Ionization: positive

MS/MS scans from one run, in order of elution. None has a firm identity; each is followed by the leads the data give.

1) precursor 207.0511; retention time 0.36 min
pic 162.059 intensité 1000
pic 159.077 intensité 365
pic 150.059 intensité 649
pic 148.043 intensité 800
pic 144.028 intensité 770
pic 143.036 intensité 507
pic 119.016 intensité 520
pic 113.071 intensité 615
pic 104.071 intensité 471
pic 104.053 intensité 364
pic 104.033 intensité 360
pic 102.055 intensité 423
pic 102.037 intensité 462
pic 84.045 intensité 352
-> Tentative composition C7H12NO4S+. What was isolated is the M+1 isotope of that ion. (p = 0.61)

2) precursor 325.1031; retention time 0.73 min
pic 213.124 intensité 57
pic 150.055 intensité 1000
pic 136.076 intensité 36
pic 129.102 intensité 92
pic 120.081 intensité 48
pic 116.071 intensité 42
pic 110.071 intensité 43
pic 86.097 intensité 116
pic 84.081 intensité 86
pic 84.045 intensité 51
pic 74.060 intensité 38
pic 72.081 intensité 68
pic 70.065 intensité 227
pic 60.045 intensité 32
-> Small ions: 86.097 C5H12N+, 84.081 C5H10N+, 84.045 C4H6NO+, 72.081 C4H10N+, 70.065 C4H8N+.

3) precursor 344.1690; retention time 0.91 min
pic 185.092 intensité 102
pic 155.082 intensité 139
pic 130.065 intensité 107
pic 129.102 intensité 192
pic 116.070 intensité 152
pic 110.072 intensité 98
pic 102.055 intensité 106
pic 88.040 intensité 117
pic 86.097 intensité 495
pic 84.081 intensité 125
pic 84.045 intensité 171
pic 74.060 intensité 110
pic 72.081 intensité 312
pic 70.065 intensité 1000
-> Small ions: 130.065 C9H8N+, 116.070 C5H10NO2+, 102.055 C4H8NO2+, 88.040 C3H6NO2+, 86.097 C5H12N+, 84.081 C5H10N+, 84.045 C4H6NO+, 74.060 C3H8NO+, 72.081 C4H10N+, 70.065 C4H8N+.
